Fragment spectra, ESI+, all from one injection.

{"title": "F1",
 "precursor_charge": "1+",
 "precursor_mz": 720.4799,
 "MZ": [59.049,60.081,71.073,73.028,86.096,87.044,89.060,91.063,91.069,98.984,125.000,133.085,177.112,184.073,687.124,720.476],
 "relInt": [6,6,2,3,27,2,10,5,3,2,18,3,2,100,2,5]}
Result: Ion formula probably C37H71NO10P+. Estimated probability 0.75. Retention 8.9 min.
Peaks:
- m/z 720.476 C37H71NO10P+ precursor
- m/z 184.073 C5H15NO4P+
- m/z 125.000 C2H6O4P+
- m/z 86.096 C5H12N+
- m/z 60.081 C3H10N+
- m/z 59.049 C3H7O+

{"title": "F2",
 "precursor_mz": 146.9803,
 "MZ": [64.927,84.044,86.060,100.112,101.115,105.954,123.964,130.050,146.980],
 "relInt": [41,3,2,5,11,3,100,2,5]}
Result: Reads as inorganic or metal-containing ion. Estimated probability 0.80. Retention 9.0 min.

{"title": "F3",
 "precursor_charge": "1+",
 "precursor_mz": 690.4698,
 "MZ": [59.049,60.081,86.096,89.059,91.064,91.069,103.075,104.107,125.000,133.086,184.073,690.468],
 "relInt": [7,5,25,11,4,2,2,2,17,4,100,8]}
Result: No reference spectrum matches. Candidate ion formulas, none certain: C36H69NO9P+, score 0.79. If right, neutral C36H68NO9P, [M+H]+. Assuming C36H69NO9P+: assigned ions: 184.073 C5H15NO4P+, 125.000 C2H6O4P+, 86.096 C5H12N+, 60.081 C3H10N+, 59.049 C3H7O+. Retention 8.7 min.

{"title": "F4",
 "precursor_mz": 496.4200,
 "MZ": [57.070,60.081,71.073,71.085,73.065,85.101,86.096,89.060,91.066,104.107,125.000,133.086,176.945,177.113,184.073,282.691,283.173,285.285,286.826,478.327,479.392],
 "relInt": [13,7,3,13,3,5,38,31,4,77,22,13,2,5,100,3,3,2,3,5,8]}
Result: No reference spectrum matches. Formula: undetermined. Low-mass fragments fit 133.086 C6H13O3+, 104.107 C5H14NO+, 89.060 C4H9O2+, 86.096 C5H12N+, 71.085 C5H11+, 60.081 C3H10N+, 57.070 C4H9+. Commonly read as 104.107 (choline), 89.060 (polyethylene glycol unit), though other structures fit. Retention 8.9 min.

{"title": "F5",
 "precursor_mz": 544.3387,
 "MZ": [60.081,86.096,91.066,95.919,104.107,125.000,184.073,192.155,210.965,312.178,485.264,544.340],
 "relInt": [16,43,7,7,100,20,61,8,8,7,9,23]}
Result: A weak lead: LPC 20:4, C28H50NO7P, [M+H]+. Estimated probability 0.61. Retention 8.7 min.
Peaks:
- m/z 544.340 C28H51NO7P+ precursor
- m/z 184.073 C5H15NO4P+
- m/z 125.000 C2H6O4P+
- m/z 104.107 C5H14NO+
- m/z 86.096 C5H12N+
- m/z 60.081 C3H10N+

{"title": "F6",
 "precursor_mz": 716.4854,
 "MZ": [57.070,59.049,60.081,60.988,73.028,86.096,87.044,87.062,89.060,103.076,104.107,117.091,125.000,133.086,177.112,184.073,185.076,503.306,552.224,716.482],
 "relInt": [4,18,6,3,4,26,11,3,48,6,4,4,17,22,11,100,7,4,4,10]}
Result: Ion formula probably C38H71NO9P+. This ion alone may not settle the call. Estimated probability 0.70. Retention 8.7 min.
Peaks:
- m/z 716.482 C38H71NO9P+ precursor
- m/z 184.073 C5H15NO4P+
- m/z 125.000 C2H6O4P+
- m/z 103.076 C5H11O2+
- m/z 87.044 C4H7O2+
- m/z 86.096 C5H12N+
- m/z 60.081 C3H10N+
- m/z 59.049 C3H7O+
- m/z 57.070 C4H9+

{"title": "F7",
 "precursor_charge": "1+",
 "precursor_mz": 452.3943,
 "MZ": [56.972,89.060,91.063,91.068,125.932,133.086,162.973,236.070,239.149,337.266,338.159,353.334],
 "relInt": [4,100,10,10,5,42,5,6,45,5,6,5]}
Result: [M+NH4]+ of C24H50O6; probably CCCCCCCCCCCCCCOCCOCCOCCOCCOCCO or a near isomer. Likely class: Organooxygen compounds. Estimated probability 0.72. Retention 8.8 min.
Ranked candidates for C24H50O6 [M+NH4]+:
- 0.72 CCCCCCCCCCCCCCOCCOCCOCCOCCOCCO
- 0.28 other
Peaks:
- m/z 239.149 C10H23O6+

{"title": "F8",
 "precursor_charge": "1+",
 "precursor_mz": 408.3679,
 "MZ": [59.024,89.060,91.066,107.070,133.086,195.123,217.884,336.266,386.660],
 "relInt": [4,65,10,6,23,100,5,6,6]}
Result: Likely formula C22H46O5 ([M+NH4]+, ion C22H50NO5+). Likely class: Organooxygen compounds. Estimated probability 0.83. Retention 8.8 min.
Ranked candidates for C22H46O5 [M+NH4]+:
- 0.30 2-[2-[2-(2-tetradecoxyethoxy)ethoxy]ethoxy]ethanol, CCCCCCCCCCCCCCOCCOCCOCCOCCO
- 0.03 CCCCCCCCCCCCC(C)OCCOCCOCCOCCO (in silico)
- 0.67 other
Peaks:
- m/z 195.123 C8H19O5+
- m/z 107.070 C4H11O3+

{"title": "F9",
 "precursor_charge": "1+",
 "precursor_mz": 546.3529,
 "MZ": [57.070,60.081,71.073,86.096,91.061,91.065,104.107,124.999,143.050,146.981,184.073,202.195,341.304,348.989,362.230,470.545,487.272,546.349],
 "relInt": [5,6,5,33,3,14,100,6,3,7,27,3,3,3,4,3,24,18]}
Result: Likely formula C26H54NO7P ([M+Na]+, ion C26H54NNaO7P+). Likely class: Glycerophospholipids. Estimated probability 0.97. Retention 8.7 min.
Peaks:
- m/z 546.349 C26H54NNaO7P+ precursor
- m/z 146.981 C2H5NaO4P+
- m/z 104.107 C5H14NO+
- m/z 86.096 C5H12N+
- m/z 60.081 C3H10N+
- m/z 57.070 C4H9+

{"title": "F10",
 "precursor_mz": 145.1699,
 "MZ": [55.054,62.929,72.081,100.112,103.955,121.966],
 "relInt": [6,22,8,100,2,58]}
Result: Ion formula probably C8H21N2+. Likely class: Organonitrogen compounds. Estimated probability 0.71. Retention 8.9 min.
Ranked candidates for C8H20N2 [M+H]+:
- 0.10 1-N,1-N,3-N,3-N-tetramethylbutane-1,3-diamine, CC(CCN(C)C)N(C)C
- 0.07 N',N'-dimethylhexane-1,6-diamine, CN(C)CCCCCCN
- 0.04 N,N'-diethylbutane-1,4-diamine, CCNCCCCNCC
- 0.79 other
Peaks:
- m/z 100.112 C6H14N+ (C2H7N lost)
- m/z 72.081 C4H10N+ (C4H11N lost)
- m/z 55.054 C4H7+ (C4H14N2 lost)

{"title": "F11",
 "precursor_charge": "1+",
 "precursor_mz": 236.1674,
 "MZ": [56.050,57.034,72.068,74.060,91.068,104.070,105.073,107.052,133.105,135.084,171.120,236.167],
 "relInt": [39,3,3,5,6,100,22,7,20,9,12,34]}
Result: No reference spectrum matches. Candidate ion formulas, none certain: C11H26NO2S+, score 0.80. If right, neutral C11H25NO2S, [M+H]+. Assuming C11H26NO2S+: main product ions: 171.120 C10H19S+, 135.084 C6H15OS+, 133.105 C7H17S+, 107.052 C4H11OS+, 104.070 C4H10NO2+, 74.060 C3H8NO+, 56.050 C3H6N+. Retention 8.8 min.

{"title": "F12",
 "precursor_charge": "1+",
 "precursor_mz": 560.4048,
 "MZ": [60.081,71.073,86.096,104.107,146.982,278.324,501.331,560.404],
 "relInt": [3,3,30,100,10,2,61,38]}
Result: Probably LPC O-20:0, C28H60NO6P, as [M+Na]+. Estimated probability 0.78. Retention 9.0 min.
Peaks:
- m/z 560.404 C28H60NNaO6P+ precursor
- m/z 501.331 C25H51NaO6P+ (C3H9N lost)
- m/z 146.982 C2H5NaO4P+
- m/z 104.107 C5H14NO+
- m/z 86.096 C5H12N+

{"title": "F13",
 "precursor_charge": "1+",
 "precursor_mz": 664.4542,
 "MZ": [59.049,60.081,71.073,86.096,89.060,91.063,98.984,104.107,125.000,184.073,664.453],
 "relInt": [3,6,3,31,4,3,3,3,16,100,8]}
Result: Probably PC 26:1;O, C34H66NO9P, as [M+H]+. Estimated probability 0.78. Retention 8.7 min.
Peaks:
- m/z 664.453 C34H67NO9P+ precursor
- m/z 184.073 C5H15NO4P+
- m/z 125.000 C2H6O4P+
- m/z 86.096 C5H12N+
- m/z 60.081 C3H10N+

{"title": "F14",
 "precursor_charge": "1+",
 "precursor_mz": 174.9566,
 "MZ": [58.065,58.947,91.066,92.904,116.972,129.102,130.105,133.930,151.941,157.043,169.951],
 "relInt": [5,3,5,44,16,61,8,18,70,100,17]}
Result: Reads as inorganic or metal-containing ion. Estimated probability 0.80. Retention 8.7 min.

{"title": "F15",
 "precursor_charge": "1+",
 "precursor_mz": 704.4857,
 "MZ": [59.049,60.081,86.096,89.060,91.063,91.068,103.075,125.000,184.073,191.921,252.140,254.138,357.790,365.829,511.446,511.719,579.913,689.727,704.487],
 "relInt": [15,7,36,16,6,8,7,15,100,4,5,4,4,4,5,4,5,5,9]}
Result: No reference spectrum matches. Candidate ion formulas, none certain: C37H71NO9P+, score 0.71; C42H67NNaO6+, score 0.11. If right, neutral C37H70NO9P, [M+H]+. Assuming C37H71NO9P+: main product ions: 184.073 C5H15NO4P+, 125.000 C2H6O4P+, 103.075 C5H11O2+, 86.096 C5H12N+, 60.081 C3H10N+, 59.049 C3H7O+. Retention 9.0 min.

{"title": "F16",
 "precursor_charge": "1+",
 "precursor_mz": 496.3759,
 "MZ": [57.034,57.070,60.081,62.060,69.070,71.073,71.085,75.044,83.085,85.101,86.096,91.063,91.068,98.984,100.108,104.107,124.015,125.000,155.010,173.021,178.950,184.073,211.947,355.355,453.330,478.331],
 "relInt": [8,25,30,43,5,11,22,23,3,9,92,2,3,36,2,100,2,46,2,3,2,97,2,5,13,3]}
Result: A weak lead: LPC O-17:0, C25H54NO6P, [M+H]+. Estimated probability 0.59. Retention 9.0 min.
Peaks:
- m/z 184.073 C5H15NO4P+
- m/z 125.000 C2H6O4P+
- m/z 104.107 C5H14NO+
- m/z 98.984 H4O4P+
- m/z 86.096 C5H12N+
- m/z 85.101 C6H13+
- m/z 75.044 C3H7O2+
- m/z 71.085 C5H11+
- m/z 69.070 C5H9+
- m/z 62.060 C2H8NO+
- m/z 60.081 C3H10N+
- m/z 57.070 C4H9+
- m/z 57.034 C3H5O+

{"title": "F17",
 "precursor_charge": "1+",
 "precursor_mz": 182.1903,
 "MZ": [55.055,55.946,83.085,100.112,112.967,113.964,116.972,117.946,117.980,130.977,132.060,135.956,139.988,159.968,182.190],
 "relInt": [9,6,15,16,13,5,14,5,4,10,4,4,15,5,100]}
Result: The ion is C12H24N+. Retention 8.8 min.

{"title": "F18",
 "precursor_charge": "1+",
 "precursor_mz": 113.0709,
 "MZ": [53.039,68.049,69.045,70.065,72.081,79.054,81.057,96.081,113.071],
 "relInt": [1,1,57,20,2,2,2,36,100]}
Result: Likely formula C5H8N2O ([M+H]+, ion C5H9N2O+). Estimated probability 0.74. Retention 8.9 min.
Peaks:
- m/z 113.071 C5H9N2O+ precursor
- m/z 70.065 C4H8N+ (HNCO lost)
- m/z 69.045 C3H5N2+ (C2H4O lost)

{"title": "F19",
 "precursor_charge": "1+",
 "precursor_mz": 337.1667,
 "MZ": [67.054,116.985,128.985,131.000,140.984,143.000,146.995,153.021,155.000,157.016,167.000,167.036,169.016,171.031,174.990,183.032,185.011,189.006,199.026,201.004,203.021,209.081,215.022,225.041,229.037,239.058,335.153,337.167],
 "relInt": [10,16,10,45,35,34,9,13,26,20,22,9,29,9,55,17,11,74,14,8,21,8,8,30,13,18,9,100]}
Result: Reads as metal adduct ion. Estimated probability 0.88. Retention 8.7 min.

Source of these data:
Source: Mus musculus
Mass spectrometer: Q Exactive
Genotype: wild type
Extract: 70% methanol
Material: blood serum
Study: BAAT knockout mouse metabolome
Accession: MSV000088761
